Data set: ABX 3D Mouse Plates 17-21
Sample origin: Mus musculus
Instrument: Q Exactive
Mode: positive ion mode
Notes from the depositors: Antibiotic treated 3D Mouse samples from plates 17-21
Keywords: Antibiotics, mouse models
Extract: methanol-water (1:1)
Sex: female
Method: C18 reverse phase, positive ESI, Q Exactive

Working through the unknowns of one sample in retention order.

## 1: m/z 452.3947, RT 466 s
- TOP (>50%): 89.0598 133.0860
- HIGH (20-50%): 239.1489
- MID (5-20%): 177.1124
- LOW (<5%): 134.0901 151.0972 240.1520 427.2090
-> [M+NH4]+ of C24H50O6; probably CCCCCCCCCCCCCCOCCOCCOCCOCCOCCO or a near isomer. Likely class: Organooxygen compounds. Confidence 0.74.
Structure candidates for C24H50O6 [M+NH4]+, most likely first: CCCCCCCCCCCCCCOCCOCCOCCOCCOCCO (74%) | not listed (26%)
Annotated peaks: 239.1489 = C10H23O6+

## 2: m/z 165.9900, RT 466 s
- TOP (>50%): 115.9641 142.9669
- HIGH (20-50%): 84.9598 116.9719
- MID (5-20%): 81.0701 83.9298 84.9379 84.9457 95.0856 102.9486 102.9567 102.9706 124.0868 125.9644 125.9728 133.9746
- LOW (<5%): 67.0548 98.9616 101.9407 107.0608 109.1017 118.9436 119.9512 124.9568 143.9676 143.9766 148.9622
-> Likely inorganic or metal-containing ion. Confidence 0.80.

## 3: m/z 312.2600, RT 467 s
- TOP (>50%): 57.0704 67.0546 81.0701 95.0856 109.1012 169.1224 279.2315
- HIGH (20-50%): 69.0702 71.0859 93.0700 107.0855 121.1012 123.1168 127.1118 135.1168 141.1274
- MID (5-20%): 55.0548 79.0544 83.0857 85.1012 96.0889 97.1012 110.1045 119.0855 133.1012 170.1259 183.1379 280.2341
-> Fragments with one fitting formula: 109.1012 C8H13+, 107.0855 C8H11+, 97.1012 C7H13+, 95.0856 C7H11+, 93.0700 C7H9+, 85.1012 C6H13+, 83.0857 C6H11+, 81.0701 C6H9+, 79.0544 C6H7+, 71.0859 C5H11+, 69.0702 C5H9+, 67.0546 C5H7+, 57.0704 C4H9+, 55.0548 C4H7+. No formula scored well. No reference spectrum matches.

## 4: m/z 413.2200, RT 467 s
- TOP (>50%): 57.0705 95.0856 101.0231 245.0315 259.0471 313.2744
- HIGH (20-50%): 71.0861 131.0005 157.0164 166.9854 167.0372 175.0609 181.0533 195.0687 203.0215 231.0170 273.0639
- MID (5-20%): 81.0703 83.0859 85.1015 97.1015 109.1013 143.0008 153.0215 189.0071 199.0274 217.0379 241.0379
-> Fragments with one fitting formula: 109.1013 C8H13+, 101.0231 C4H5O3+, 97.1015 C7H13+, 95.0856 C7H11+, 85.1015 C6H13+, 83.0859 C6H11+, 81.0703 C6H9+, 71.0861 C5H11+, 57.0705 C4H9+. No formula scored well. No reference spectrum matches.

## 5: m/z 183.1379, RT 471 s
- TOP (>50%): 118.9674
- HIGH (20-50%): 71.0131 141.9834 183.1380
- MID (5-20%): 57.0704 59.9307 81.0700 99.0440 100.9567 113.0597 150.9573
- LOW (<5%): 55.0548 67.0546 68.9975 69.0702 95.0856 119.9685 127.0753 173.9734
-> Ion formula probably C11H19O2+. Much of the strong signal is not assigned to this ion.

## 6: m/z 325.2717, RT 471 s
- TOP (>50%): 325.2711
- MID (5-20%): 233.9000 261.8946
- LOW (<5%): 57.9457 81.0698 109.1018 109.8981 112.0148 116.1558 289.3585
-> Ion formula probably C18H38NaO3+. This ion alone may not settle the call.

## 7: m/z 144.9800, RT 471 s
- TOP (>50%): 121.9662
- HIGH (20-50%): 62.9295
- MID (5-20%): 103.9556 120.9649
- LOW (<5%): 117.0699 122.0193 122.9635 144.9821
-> Likely inorganic or metal-containing ion. Confidence 0.80.

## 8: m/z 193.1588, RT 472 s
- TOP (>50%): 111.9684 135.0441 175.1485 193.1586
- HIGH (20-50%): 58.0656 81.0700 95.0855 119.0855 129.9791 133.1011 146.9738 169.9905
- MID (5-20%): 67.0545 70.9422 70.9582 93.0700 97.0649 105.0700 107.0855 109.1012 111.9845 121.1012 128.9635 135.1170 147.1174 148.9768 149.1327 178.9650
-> Likely formula C13H20O ([M+H]+, ion C13H21O+).

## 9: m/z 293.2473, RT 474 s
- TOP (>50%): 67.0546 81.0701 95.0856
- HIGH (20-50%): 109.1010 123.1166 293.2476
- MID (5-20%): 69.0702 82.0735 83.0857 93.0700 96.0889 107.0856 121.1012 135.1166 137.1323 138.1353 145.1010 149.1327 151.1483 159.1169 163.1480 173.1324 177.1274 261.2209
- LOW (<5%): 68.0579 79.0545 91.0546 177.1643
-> Tentatively the lipid FA 18:3 methyl ester (C19H32O2, [M+H]+). Confidence 0.58.
Annotated peaks: 293.2476 = C19H33O2+ (precursor) | 261.2209 = C18H29O+ (CH4O lost) | 177.1274 = C12H17O+ (C7H16O lost) | 163.1480 = C12H19+ (C7H14O2 lost) | 159.1169 = C12H15+ (C7H18O2 lost) | 151.1483 = C11H19+ (C8H14O2 lost) | 149.1327 = C11H17+ (C8H16O2 lost) | 145.1010 = C11H13+ (C8H20O2 lost) | 137.1323 = C10H17+ (C9H16O2 lost) | 135.1166 = C10H15+ (C9H18O2 lost) | 123.1166 = C9H15+ (C10H18O2 lost) | 121.1012 = C9H13+ (C10H20O2 lost) | 109.1010 = C8H13+ (C11H20O2 lost) | 107.0856 = C8H11+ (C11H22O2 lost) | 95.0856 = C7H11+ (C12H22O2 lost) | 93.0700 = C7H9+ | 83.0857 = C6H11+ | 81.0701 = C6H9+ | 79.0545 = C6H7+ | 69.0702 = C5H9+ | 67.0546 = C5H7+

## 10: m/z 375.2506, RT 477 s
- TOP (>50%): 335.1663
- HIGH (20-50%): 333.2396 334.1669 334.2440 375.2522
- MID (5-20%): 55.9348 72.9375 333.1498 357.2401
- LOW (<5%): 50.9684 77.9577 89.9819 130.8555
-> Ion formula probably C21H36NaO4+. This ion alone may not settle the call. Much of the strong signal is not assigned to this ion.

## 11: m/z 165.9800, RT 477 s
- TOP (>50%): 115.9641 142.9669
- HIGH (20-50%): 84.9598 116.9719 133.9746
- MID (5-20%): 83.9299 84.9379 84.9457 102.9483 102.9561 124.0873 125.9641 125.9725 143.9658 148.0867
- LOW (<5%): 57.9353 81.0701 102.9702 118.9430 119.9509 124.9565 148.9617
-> Likely inorganic or metal-containing ion. Confidence 0.80.

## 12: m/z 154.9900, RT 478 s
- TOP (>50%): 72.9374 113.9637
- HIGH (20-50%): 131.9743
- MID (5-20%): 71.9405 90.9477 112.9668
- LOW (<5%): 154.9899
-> Likely inorganic or metal-containing ion. Confidence 0.80.

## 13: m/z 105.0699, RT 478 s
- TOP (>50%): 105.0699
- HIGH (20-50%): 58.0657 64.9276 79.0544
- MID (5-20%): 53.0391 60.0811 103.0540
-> Ion formula C8H9+; adduct and structure open.

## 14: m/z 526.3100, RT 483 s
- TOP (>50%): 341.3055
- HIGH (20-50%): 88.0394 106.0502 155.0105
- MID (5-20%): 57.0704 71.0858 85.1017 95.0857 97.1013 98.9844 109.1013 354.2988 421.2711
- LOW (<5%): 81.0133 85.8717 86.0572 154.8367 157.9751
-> Fragments with one fitting formula: 109.1013 C8H13+, 106.0502 C3H8NO3+, 97.1013 C7H13+, 95.0857 C7H11+, 88.0394 C3H6NO2+, 85.1017 C6H13+, 71.0858 C5H11+, 57.0704 C4H9+. No formula scored well. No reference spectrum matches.

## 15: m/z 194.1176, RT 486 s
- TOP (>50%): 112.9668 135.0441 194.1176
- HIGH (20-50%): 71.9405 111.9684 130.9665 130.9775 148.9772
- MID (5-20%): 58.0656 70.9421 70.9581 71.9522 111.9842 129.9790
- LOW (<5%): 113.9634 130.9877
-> Ion formula C11H16NO2+; adduct and structure open. Much of the strong signal is not assigned to this ion.

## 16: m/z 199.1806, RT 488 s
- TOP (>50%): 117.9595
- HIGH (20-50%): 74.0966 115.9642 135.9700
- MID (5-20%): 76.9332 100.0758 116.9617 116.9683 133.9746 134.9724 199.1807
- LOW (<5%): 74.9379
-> Likely formula C11H22N2O ([M+H]+, ion C11H23N2O+). Much of the strong signal is not assigned to this ion.

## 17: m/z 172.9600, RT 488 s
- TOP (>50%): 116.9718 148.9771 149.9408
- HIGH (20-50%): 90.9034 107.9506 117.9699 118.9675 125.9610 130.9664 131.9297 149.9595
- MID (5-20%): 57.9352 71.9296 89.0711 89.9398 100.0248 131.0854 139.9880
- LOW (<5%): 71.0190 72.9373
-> Likely inorganic or metal-containing ion. Confidence 0.80.

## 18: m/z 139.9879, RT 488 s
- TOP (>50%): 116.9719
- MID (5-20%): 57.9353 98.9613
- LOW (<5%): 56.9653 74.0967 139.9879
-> Likely inorganic or metal-containing ion. This scan alone may not settle the call. Confidence 0.78.

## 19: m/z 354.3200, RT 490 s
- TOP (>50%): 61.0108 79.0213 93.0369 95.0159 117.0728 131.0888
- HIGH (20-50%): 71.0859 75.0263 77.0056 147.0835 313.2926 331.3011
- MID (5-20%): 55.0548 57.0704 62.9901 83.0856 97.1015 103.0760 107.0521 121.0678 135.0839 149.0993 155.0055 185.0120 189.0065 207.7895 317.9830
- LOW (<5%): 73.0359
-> Fragments with one fitting formula: 103.0760 C5H11O2+, 97.1015 C7H13+, 83.0856 C6H11+, 71.0859 C5H11+, 57.0704 C4H9+, 55.0548 C4H7+. No formula scored well. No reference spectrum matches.
